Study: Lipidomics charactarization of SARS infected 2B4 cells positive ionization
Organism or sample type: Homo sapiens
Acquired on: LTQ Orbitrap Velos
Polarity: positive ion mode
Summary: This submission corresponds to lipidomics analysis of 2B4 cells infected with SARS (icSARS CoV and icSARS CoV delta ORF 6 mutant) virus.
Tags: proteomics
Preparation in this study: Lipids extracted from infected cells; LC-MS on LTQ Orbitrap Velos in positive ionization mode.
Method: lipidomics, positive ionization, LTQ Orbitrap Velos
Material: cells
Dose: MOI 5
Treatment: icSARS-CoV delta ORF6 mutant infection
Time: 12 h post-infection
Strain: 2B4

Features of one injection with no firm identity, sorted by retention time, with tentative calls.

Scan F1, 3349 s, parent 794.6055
+++ [over 50%]:
184.0159 [C7H7NO3P+], 653.5725
++ [10 to 50%]:
735.5559 [C43H78NO6P+•], 434.3214
+ [up to 10%]:
776.6420, 361.2227
Call: Ion formula probably C46H85NO7P+. Likely class: Glycerophospholipids. This scan alone may not settle the call. Estimated probability 0.78.

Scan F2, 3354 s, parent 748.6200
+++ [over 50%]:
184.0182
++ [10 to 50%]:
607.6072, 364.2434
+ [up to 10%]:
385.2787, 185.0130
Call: Ion formula C42H87NO7P+; adduct and structure open. This scan alone may not settle the call. Much of the strong signal is not assigned to this ion.

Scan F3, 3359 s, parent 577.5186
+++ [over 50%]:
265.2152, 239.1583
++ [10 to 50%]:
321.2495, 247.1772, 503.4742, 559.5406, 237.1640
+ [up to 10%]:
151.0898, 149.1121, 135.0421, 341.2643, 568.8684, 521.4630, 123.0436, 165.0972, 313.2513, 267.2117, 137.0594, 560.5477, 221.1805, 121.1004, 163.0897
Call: Ion formula probably C37H69O4+.

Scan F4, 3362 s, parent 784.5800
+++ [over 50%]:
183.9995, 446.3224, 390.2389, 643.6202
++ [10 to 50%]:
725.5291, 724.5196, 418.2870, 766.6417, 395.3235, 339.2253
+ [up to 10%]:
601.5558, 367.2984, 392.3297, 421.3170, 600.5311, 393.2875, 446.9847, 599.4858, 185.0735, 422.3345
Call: Ion formula probably C44H83NO8P+. This scan alone may not settle the call.

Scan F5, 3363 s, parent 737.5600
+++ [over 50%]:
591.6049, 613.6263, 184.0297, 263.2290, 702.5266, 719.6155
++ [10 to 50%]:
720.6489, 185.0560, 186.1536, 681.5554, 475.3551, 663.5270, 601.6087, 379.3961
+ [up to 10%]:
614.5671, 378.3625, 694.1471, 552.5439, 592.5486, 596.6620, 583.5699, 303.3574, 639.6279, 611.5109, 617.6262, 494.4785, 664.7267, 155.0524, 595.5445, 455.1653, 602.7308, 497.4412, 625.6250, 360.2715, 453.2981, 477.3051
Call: Ion formula probably C42H78N2O6P+. This scan alone may not settle the call. Much of the strong signal is not assigned to this ion.

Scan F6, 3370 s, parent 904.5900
+++ [over 50%]:
184.0316
++ [10 to 50%]:
768.6372 [C45H86NO8+], 605.6500, 185.1090, 186.1291, 887.7166, 721.7629, 886.8533
+ [up to 10%]:
603.6202, 782.6248, 604.7500, 845.7054, 819.6647, 631.5999 [C42H79O3+], 554.4690 [C33H65NO3P+], 784.5497 [C43H79NO9P+]
Call: Ion formula probably C47H87NO13P+. This scan alone may not settle the call. Estimated probability 0.72.

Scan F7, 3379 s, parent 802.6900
+++ [over 50%]:
184.0520 [C12H8O2+•]
++ [10 to 50%]:
784.7561, 185.0414
+ [up to 10%]:
783.7493
Call: Ion formula probably C50H92NO6+. This scan alone may not settle the call. Estimated probability 0.69.

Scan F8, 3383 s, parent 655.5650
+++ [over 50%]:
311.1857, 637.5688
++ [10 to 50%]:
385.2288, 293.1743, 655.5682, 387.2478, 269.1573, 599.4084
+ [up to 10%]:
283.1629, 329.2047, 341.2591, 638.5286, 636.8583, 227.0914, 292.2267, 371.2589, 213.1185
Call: Ion formula probably C43H75O4+. This scan alone may not settle the call. Much of the strong signal is not assigned to this ion.

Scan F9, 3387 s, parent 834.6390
+++ [over 50%]:
474.3456
++ [10 to 50%]:
361.2536 [C26H33O+], 816.6641
+ [up to 10%]:
184.0054, 693.6410, 475.0377
Call: Ion formula probably C49H89NO7P+. This scan alone may not settle the call. Estimated probability 0.79.

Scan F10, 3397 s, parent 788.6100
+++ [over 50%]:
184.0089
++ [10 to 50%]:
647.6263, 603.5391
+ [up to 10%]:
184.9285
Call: Ion formula probably C44H87NO8P+. This scan alone may not settle the call.

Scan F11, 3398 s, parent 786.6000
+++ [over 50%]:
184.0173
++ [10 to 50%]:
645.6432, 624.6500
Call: Ion formula probably C44H85NO8P+. This scan alone may not settle the call.

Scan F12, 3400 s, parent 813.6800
+++ [over 50%]:
184.0010 [C3H7NO6P+]
++ [10 to 50%]:
628.5694, 795.6797, 754.5887, 753.6333
+ [up to 10%]:
715.6293, 651.6413, 627.5539
Call: Ion C47H94N2O6P+, likely [M+H]+ of C47H93N2O6P; structure open. This scan alone may not settle the call. Estimated probability 0.75.

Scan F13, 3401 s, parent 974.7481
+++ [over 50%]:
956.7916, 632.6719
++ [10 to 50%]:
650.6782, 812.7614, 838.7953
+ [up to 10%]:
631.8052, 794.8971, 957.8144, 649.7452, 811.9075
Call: Ion formula probably C54H104NO13+. This scan alone may not settle the call. Much of the strong signal is not assigned to this ion.

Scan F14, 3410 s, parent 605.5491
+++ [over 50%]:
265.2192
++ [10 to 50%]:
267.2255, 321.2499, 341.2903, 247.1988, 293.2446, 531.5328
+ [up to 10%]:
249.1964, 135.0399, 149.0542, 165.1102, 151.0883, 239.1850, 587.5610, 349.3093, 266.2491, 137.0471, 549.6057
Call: Ion formula probably C39H73O4+. This scan alone may not settle the call.

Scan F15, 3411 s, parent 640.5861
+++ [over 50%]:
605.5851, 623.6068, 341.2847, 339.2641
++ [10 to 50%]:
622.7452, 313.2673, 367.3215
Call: Likely inorganic or metal-containing ion. Estimated probability 0.80.
